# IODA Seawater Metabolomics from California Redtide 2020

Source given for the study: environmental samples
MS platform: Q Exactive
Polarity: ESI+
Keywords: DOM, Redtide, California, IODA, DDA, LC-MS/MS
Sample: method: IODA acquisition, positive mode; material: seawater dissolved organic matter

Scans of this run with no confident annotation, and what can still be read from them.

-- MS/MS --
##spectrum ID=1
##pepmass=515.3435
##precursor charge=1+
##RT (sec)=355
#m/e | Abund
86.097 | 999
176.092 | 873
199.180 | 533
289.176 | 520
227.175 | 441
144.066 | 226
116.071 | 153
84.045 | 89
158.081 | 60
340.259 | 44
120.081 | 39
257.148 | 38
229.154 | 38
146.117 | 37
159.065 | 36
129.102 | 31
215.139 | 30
Likely formula C25H46N4O7 ([M+H]+, ion C25H47N4O7+). Estimated probability 0.82.
Assigned peaks: 84.045 C4H6NO+ | 86.097 C5H12N+ | 116.071 C5H10NO2+ | 144.066 C6H10NO3+ | 158.081 C7H12NO3+ | 176.092 C7H14NO4+ | 199.180 C11H23N2O+ | 227.175 C12H23N2O2+ | 289.176 C13H25N2O5+ | 340.259 C18H34N3O3+ (loss of C7H13NO4)

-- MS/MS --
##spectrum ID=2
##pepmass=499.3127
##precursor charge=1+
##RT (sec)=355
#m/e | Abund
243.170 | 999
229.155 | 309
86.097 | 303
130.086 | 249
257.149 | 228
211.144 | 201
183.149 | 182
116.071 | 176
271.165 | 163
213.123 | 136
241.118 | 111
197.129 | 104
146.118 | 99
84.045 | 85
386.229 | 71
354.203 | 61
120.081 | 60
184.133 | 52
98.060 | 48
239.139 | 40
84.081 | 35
Best ion formula, uncertain: C24H43N4O7+. Estimated probability 0.65.
Assigned peaks: 84.045 C4H6NO+ | 86.097 C5H12N+ | 98.060 C5H8NO+ | 116.071 C5H10NO2+ | 120.081 C8H10N+ | 130.086 C6H12NO2+ | 146.118 C7H16NO2+ | 183.149 C10H19N2O+ | 184.133 C10H18NO2+ | 197.129 C10H17N2O2+ | 211.144 C11H19N2O2+ | 213.123 C10H17N2O3+ | 229.155 C11H21N2O3+ | 241.118 C11H17N2O4+ | 243.170 C12H23N2O3+ | 257.149 C12H21N2O4+ | 271.165 C13H23N2O4+ | 354.203 C17H28N3O5+ (loss of C7H15NO2) | 386.229 C18H32N3O6+ (loss of C6H11NO)

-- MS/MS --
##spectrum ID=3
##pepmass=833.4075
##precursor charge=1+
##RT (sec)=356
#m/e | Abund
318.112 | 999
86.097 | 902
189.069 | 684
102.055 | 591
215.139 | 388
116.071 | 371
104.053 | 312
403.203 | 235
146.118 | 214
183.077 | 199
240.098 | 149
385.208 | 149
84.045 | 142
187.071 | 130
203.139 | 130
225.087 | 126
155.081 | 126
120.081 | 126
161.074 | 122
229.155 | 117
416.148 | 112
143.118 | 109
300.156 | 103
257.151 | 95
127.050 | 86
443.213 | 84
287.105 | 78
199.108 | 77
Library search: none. Formula: undetermined. Fragments with one fitting formula: 155.081 C7H11N2O2+, 146.118 C7H16NO2+, 143.118 C7H15N2O+, 127.050 C5H7N2O2+, 120.081 C8H10N+, 116.071 C5H10NO2+, 102.055 C4H8NO2+, 86.097 C5H12N+.

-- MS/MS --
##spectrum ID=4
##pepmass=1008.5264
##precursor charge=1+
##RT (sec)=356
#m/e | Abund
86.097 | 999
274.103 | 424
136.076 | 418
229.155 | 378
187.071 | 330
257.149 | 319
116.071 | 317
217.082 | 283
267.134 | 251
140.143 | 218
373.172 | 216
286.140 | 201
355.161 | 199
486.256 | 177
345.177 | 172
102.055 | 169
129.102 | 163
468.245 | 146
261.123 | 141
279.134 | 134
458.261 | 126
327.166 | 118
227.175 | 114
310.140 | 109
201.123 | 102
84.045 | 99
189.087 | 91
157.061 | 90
Best ion formula, uncertain: C46H74N9O16+. Estimated probability 0.51.
Assigned peaks: 84.045 C4H6NO+ | 86.097 C5H12N+ | 102.055 C4H8NO2+ | 116.071 C5H10NO2+ | 129.102 C6H13N2O+ | 136.076 C8H10NO+ | 140.143 C9H18N+ | 157.061 C6H9N2O3+ | 187.071 C7H11N2O4+ | 189.087 C7H13N2O4+ | 201.123 C9H17N2O3+ | 217.082 C8H13N2O5+ | 227.175 C12H23N2O2+ | 229.155 C11H21N2O3+ | 257.149 C12H21N2O4+ | 261.123 C14H17N2O3+ | 267.134 C13H19N2O4+ | 274.103 C10H16N3O6+ | 279.134 C14H19N2O4+ | 286.140 C12H20N3O5+ | 310.140 C14H20N3O5+

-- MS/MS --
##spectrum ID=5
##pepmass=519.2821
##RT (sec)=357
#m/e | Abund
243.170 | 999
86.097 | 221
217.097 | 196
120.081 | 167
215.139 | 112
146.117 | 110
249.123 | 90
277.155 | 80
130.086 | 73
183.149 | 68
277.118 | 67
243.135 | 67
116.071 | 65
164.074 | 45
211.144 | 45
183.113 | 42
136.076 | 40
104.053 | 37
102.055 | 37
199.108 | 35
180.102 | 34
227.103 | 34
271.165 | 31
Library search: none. Candidate ion formulas, none certain: C29H40N2NaO5+, score 0.11. Fragments with one fitting formula: 146.117 C7H16NO2+, 130.086 C6H12NO2+, 120.081 C8H10N+, 116.071 C5H10NO2+, 86.097 C5H12N+.

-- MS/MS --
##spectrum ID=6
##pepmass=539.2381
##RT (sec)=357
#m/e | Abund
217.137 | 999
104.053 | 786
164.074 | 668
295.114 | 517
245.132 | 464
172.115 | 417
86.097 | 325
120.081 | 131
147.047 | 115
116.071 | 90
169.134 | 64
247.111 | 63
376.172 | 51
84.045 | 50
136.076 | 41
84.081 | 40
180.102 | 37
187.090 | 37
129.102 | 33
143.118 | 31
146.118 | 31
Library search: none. Candidate ion formulas, none certain: C21H39N4O10S+, score 0.10. Fragments with one fitting formula: 169.134 C9H17N2O+, 120.081 C8H10N+, 116.071 C5H10NO2+, 86.097 C5H12N+.

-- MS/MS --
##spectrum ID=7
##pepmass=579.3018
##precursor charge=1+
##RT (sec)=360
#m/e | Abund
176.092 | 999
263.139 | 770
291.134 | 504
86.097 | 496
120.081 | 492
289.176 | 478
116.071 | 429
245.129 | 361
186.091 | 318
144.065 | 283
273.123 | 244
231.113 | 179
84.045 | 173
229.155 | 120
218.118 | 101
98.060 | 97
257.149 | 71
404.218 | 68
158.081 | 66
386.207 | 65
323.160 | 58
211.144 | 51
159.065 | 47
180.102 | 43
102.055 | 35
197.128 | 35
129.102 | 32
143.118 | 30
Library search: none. Candidate ion formulas, none certain: C28H43N4O9+, score 0.20. Fragments with one fitting formula: 158.081 C7H12NO3+, 144.065 C6H10NO3+, 120.081 C8H10N+, 116.071 C5H10NO2+, 98.060 C5H8NO+, 86.097 C5H12N+, 84.045 C4H6NO+.

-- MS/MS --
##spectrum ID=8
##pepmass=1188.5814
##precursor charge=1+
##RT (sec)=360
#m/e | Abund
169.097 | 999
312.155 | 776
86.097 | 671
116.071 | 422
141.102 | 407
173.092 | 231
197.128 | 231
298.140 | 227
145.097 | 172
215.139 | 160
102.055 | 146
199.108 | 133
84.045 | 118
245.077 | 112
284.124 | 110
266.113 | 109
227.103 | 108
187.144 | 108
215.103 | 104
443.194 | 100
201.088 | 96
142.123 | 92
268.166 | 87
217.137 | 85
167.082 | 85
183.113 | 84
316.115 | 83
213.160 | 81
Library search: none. Formula: undetermined. Fragments with one fitting formula: 173.092 C7H13N2O3+, 169.097 C8H13N2O2+, 167.082 C8H11N2O2+, 145.097 C6H13N2O2+, 142.123 C8H16NO+, 141.102 C7H13N2O+, 116.071 C5H10NO2+, 102.055 C4H8NO2+, 86.097 C5H12N+.

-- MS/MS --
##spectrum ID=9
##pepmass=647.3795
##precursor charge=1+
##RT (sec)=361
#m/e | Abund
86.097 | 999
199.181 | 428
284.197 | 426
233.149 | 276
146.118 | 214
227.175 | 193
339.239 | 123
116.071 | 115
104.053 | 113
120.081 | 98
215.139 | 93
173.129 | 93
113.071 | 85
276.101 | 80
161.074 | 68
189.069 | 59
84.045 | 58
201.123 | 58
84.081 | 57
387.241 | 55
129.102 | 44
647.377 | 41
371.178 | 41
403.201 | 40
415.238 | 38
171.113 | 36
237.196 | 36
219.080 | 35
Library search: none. Candidate ion formulas, none certain: C37H51N4O6+, score 0.09. Fragments with one fitting formula: 173.129 C8H17N2O2+, 146.118 C7H16NO2+, 120.081 C8H10N+, 116.071 C5H10NO2+, 113.071 C5H9N2O+, 86.097 C5H12N+, 84.081 C5H10N+.

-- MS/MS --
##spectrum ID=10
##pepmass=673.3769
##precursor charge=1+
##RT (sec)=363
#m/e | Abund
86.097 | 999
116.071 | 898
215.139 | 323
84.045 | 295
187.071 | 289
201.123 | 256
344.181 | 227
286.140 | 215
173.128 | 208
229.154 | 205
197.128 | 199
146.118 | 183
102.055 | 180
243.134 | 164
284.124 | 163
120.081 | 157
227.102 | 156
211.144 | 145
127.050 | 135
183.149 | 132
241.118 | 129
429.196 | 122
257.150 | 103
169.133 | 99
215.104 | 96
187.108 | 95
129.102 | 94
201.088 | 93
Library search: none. Candidate ion formulas, none certain: C30H53N6O11+, score 0.11. Fragments with one fitting formula: 173.128 C8H17N2O2+, 169.133 C9H17N2O+, 146.118 C7H16NO2+, 129.102 C6H13N2O+, 127.050 C5H7N2O2+, 120.081 C8H10N+, 116.071 C5H10NO2+, 102.055 C4H8NO2+, 86.097 C5H12N+.

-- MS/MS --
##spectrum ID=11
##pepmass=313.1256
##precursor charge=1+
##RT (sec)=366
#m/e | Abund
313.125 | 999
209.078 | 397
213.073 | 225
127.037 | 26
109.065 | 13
[M+Na]+ of C13H22O7; best candidate, uncertain: COC(=O)CC(C)OC(=O)CC(C)OC(=O)CC(C)O. Estimated probability 0.60.
Chance of each structure for C13H22O7 [M+Na]+: COC(=O)CC(C)OC(=O)CC(C)OC(=O)CC(C)O 60% | other 40%
Assigned peaks: 127.037 C4H8NaO3+ (loss of C9H14O4) | 209.078 C9H14NaO4+ (loss of C4H8O3) | 213.073 C8H14NaO5+ (loss of C5H8O2) | 313.125 C13H22NaO7+ precursor

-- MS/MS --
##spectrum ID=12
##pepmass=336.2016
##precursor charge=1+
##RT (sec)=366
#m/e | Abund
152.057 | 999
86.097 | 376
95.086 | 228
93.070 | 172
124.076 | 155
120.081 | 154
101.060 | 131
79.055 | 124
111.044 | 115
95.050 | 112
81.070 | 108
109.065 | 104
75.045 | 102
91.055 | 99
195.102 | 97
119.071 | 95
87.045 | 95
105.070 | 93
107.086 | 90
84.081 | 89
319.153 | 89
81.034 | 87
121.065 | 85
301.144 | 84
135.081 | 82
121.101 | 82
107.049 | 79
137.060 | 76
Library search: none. Formula: undetermined. Fragments with one fitting formula: 135.081 C9H11O+, 124.076 C7H10NO+, 121.101 C9H13+, 121.065 C8H9O+, 120.081 C8H10N+, 119.071 C5H11O3+, 111.044 C6H7O2+, 109.065 C7H9O+, 107.086 C8H11+, 107.049 C7H7O+, 105.070 C8H9+, 101.060 C5H9O2+, 95.086 C7H11+, 95.050 C6H7O+, 93.070 C7H9+, 91.055 C7H7+, 81.070 C6H9+.

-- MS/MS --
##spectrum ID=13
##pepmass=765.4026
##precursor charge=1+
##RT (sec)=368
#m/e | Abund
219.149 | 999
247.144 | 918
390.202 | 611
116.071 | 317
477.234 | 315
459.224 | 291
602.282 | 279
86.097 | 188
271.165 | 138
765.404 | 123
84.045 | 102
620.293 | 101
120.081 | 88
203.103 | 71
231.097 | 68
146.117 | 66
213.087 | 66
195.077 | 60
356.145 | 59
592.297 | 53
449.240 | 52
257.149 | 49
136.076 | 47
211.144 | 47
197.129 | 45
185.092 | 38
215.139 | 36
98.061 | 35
Likely formula C36H56N6O12 ([M+H]+, ion C36H57N6O12+). Estimated probability 0.90.
Assigned peaks: 84.045 C4H6NO+ | 86.097 C5H12N+ | 116.071 C5H10NO2+ | 120.081 C8H10N+ | 136.076 C8H10NO+ | 146.117 C7H16NO2+ | 195.077 C9H11N2O3+ | 197.129 C10H17N2O2+ | 203.103 C8H15N2O4+ | 211.144 C11H19N2O2+ | 213.087 C9H13N2O4+ | 219.149 C13H19N2O+ | 231.097 C9H15N2O5+ | 247.144 C14H19N2O2+ | 257.149 C12H21N2O4+ | 271.165 C13H23N2O4+ | 356.145 C15H22N3O7+ | 390.202 C20H28N3O5+ | 592.297 C28H42N5O9+ (loss of C8H15NO3) | 602.282 C29H40N5O9+ (loss of C7H17NO3) | 620.293 C29H42N5O10+ (loss of C7H15NO2) | 765.404 C36H57N6O12+ precursor

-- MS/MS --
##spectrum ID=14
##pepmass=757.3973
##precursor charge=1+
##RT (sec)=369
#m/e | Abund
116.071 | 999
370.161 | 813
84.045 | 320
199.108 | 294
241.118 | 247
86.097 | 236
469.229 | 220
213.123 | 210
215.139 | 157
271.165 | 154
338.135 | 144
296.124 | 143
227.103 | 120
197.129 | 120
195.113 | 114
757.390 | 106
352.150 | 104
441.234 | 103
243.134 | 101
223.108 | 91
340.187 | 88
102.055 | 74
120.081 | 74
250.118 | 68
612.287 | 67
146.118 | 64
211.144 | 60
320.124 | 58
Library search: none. Formula: undetermined. Fragments with one fitting formula: 146.118 C7H16NO2+, 120.081 C8H10N+, 116.071 C5H10NO2+, 102.055 C4H8NO2+, 86.097 C5H12N+, 84.045 C4H6NO+.

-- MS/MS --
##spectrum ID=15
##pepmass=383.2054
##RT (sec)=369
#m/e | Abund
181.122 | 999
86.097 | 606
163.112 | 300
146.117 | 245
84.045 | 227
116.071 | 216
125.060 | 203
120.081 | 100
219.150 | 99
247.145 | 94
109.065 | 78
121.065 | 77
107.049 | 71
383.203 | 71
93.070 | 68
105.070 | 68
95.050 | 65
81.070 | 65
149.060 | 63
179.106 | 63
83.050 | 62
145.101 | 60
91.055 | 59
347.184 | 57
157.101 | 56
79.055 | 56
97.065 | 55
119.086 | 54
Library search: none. Formula: undetermined. Fragments with one fitting formula: 163.112 C11H15O+, 157.101 C12H13+, 146.117 C7H16NO2+, 145.101 C11H13+, 125.060 C7H9O2+, 121.065 C8H9O+, 120.081 C8H10N+, 119.086 C9H11+, 116.071 C5H10NO2+, 109.065 C7H9O+, 107.049 C7H7O+, 105.070 C8H9+, 97.065 C6H9O+, 95.050 C6H7O+, 93.070 C7H9+, 91.055 C7H7+, 86.097 C5H12N+, 84.045 C4H6NO+, 83.050 C5H7O+, 81.070 C6H9+.

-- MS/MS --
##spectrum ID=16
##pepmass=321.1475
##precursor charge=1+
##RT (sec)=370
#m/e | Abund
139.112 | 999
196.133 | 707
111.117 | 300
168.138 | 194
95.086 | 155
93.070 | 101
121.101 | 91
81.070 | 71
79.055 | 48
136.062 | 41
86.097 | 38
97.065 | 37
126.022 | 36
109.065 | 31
Best ion formula, uncertain: C13H25N2O5S+. Likely class: Carboxylic acids and derivatives. Estimated probability 0.70.
Chance of each structure for C13H24N2O5S [M+H]+: CCCCCCC=CC(=O)NCC(=O)NCCS(=O)(=O)O (in silico) 14% | other 86%
Assigned peaks: 79.055 C6H7+ | 81.070 C6H9+ | 93.070 C7H9+ | 95.086 C7H11+ | 111.117 C8H15+ | 121.101 C9H13+ | 139.112 C9H15O+ (loss of C4H10N2O4S) | 168.138 C10H18NO+ (loss of C3H7NO4S) | 196.133 C11H18NO2+ (loss of C2H7NO3S)

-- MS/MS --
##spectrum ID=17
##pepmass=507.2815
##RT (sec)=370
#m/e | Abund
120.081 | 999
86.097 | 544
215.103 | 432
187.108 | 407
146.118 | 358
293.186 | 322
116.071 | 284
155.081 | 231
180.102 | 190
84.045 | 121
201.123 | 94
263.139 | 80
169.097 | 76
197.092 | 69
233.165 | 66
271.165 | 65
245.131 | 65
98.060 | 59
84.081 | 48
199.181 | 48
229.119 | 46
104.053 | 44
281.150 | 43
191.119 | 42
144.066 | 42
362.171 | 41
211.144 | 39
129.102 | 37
Best ion formula, uncertain: C25H39N4O7+. This spectrum alone may not be enough to confirm it. Estimated probability 0.61.
Assigned peaks: 84.045 C4H6NO+ | 84.081 C5H10N+ | 86.097 C5H12N+ | 98.060 C5H8NO+ | 116.071 C5H10NO2+ | 120.081 C8H10N+ | 144.066 C6H10NO3+ | 146.118 C7H16NO2+ | 155.081 C7H11N2O2+ | 169.097 C8H13N2O2+ | 180.102 C10H14NO2+ | 187.108 C8H15N2O3+ | 191.119 C11H15N2O+ | 197.092 C9H13N2O3+ | 199.181 C11H23N2O+ | 201.123 C9H17N2O3+ | 215.103 C9H15N2O4+ | 229.119 C10H17N2O4+ | 233.165 C14H21N2O+ | 263.139 C14H19N2O3+ | 271.165 C13H23N2O4+ | 281.150 C14H21N2O4+ | 293.186 C16H25N2O3+ | 362.171 C18H24N3O5+ (loss of C7H15NO2)

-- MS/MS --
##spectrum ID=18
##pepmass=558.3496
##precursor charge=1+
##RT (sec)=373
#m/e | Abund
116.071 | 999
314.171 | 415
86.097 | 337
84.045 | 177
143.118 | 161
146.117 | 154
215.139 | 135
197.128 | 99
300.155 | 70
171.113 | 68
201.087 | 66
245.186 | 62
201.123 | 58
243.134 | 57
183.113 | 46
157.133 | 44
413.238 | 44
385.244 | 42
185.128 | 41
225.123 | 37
Likely formula C26H47N5O8 ([M+H]+, ion C26H48N5O8+). Estimated probability 0.82.
Assigned peaks: 84.045 C4H6NO+ | 86.097 C5H12N+ | 116.071 C5H10NO2+ | 143.118 C7H15N2O+ | 146.117 C7H16NO2+ | 157.133 C8H17N2O+ | 171.113 C8H15N2O2+ | 183.113 C9H15N2O2+ | 185.128 C9H17N2O2+ | 197.128 C10H17N2O2+ | 201.087 C8H13N2O4+ | 201.123 C9H17N2O3+ | 215.139 C10H19N2O3+ | 243.134 C11H19N2O4+ | 245.186 C12H25N2O3+ | 300.155 C13H22N3O5+ | 314.171 C14H24N3O5+ | 385.244 C18H33N4O5+ (loss of C8H15NO3)

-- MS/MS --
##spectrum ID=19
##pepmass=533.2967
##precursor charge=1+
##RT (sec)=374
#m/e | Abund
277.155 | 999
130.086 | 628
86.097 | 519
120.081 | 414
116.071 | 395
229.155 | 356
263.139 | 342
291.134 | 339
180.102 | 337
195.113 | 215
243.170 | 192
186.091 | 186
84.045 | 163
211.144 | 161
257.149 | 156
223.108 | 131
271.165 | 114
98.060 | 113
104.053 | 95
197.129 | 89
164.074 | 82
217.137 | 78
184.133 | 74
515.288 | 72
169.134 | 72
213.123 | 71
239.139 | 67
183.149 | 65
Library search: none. Candidate ion formulas, none certain: C27H41N4O7+, score 0.51. Top candidate: [M+H]+ of C27H40N4O7. Under C27H41N4O7+: assigned ions: 515.288 C27H39N4O6+, 291.134 C15H19N2O4+, 277.155 C15H21N2O3+, 271.165 C13H23N2O4+, 263.139 C14H19N2O3+, 257.149 C12H21N2O4+, 243.170 C12H23N2O3+, 239.139 C12H19N2O3+, 229.155 C11H21N2O3+, 223.108 C11H15N2O3+, 213.123 C10H17N2O3+, 211.144 C11H19N2O2+, 197.129 C10H17N2O2+, 195.113 C10H15N2O2+, 186.091 C12H12NO+, 184.133 C10H18NO2+, 183.149 C10H19N2O+, 180.102 C10H14NO2+, 169.134 C9H17N2O+, 130.086 C6H12NO2+, 120.081 C8H10N+, 116.071 C5H10NO2+, 98.060 C5H8NO+, 86.097 C5H12N+, 84.045 C4H6NO+.
